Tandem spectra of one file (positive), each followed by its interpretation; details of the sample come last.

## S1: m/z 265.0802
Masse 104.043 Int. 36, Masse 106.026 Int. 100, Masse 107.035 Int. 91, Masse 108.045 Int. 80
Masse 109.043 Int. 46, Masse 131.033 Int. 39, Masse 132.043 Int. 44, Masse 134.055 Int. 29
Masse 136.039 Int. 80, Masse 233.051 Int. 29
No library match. No formula scored well. Precursor loses CH4O to 233.051, C5H7NO3 to 136.039. Eluted at 7.1 min.

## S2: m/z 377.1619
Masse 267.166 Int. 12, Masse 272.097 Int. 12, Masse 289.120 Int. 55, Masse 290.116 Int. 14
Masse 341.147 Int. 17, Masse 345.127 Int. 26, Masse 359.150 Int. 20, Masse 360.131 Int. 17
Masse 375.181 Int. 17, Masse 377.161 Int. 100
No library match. No formula scored well. Precursor loses NH3 to 360.131, H2O to 359.150. Eluted at 7.2 min.

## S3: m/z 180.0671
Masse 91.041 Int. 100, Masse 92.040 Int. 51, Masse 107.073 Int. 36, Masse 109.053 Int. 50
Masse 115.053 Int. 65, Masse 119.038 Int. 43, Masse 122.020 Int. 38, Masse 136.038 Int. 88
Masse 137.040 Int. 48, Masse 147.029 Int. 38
Ion formula probably C9H10NO3+. Much of the strong signal is not assigned to this ion. Eluted at 7.4 min.

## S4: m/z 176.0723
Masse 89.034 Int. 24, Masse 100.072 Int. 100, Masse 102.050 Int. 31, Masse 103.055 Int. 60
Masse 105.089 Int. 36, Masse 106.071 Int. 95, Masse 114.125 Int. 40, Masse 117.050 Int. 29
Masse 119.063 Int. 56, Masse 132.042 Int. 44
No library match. No formula scored well. Eluted at 7.5 min.

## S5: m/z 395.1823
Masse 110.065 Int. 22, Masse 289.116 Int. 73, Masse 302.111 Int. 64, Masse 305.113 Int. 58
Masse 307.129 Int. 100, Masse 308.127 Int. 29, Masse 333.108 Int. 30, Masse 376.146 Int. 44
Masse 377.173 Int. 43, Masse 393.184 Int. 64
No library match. Candidate ion formulas, none certain: C19H27N2O7+ 0.61. Top candidate: [M+H]+ of C19H26N2O7. Under C19H27N2O7+: main product ions: 377.173 C19H25N2O6+, 333.108 C16H17N2O6+, 307.129 C15H19N2O5+, 305.113 C15H17N2O5+, 289.116 C15H17N2O4+. Precursor loses H2O to 377.173. Eluted at 7.5 min.

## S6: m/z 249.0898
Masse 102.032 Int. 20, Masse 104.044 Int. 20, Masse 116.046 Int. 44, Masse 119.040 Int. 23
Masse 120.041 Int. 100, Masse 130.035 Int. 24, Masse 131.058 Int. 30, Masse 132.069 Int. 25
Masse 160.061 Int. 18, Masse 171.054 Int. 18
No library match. Candidate ion formulas, none certain: C9H17N2O4S+ 0.22. Eluted at 7.3 min.

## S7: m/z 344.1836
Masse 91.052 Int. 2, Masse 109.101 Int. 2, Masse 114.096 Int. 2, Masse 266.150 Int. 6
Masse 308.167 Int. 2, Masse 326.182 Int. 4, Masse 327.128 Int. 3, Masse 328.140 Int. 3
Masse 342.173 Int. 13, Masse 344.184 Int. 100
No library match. No formula scored well. Fragments with one fitting formula: 109.101 C8H13+. Eluted at 7.6 min.

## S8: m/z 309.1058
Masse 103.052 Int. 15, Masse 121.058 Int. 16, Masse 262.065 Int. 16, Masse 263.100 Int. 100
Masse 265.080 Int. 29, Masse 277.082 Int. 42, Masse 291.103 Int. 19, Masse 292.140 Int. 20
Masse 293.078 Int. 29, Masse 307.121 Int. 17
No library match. Candidate ion formulas, none certain: C14H17N2O6+ 0.28. Precursor loses CH2O2 to 263.100. Eluted at 7.8 min.

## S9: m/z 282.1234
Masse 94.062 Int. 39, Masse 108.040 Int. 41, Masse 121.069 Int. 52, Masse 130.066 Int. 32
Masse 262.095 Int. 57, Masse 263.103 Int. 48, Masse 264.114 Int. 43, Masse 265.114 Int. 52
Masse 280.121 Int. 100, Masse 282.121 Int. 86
Ion formula probably C16H16N3O2+. Eluted at 7.5 min.

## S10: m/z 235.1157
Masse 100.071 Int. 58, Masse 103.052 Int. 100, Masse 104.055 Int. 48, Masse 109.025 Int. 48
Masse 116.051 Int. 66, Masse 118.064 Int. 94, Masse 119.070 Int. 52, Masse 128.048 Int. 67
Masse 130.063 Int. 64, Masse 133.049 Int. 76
Possibly a dimer of the ion at 118.064. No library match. No formula scored well. Eluted at 7.9 min.

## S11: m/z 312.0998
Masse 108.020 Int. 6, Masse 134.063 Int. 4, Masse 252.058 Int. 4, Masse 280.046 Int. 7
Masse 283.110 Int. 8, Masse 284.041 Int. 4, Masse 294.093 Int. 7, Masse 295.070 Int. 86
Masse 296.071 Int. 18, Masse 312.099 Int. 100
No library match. Candidate ion formulas, none certain: C13H18N3O4S+ 0.25. Precursor loses NH3 to 295.070. Eluted at 7.6 min.

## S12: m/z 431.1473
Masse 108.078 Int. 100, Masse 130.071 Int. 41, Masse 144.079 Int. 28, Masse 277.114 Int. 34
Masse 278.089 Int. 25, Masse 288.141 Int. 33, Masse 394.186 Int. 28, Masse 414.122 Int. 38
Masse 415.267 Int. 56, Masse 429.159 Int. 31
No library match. No formula scored well. Precursor loses NH3 to 414.122. Eluted at 7.3 min.

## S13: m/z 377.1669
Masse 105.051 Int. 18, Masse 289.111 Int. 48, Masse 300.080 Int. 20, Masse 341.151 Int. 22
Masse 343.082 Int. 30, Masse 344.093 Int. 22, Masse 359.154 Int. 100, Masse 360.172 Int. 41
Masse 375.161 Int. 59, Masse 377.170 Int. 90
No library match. No formula scored well. Precursor loses H2O to 359.154. Eluted at 8.1 min.

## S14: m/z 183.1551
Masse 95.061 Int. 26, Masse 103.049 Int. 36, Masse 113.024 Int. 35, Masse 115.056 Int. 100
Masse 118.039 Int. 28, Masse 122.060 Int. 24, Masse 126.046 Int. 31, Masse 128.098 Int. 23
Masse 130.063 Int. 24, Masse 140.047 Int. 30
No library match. No formula scored well. Eluted at 7.8 min.

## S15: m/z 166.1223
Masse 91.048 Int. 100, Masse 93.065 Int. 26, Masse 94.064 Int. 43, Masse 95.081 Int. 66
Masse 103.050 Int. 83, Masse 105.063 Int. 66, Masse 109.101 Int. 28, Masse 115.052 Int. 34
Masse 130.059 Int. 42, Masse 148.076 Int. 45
The ion is C10H16NO+. Much of the strong signal is not assigned to this ion. Eluted at 8.1 min.

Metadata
Organism or sample type: Bacteria (unidentified marine isolate)
Mass spectrometer: micrOTOF-Q II
Extract: ethyl acetate
Insecticidal activity class: C
Medium: A1 liquid medium
Material: bacterial culture extract
Method: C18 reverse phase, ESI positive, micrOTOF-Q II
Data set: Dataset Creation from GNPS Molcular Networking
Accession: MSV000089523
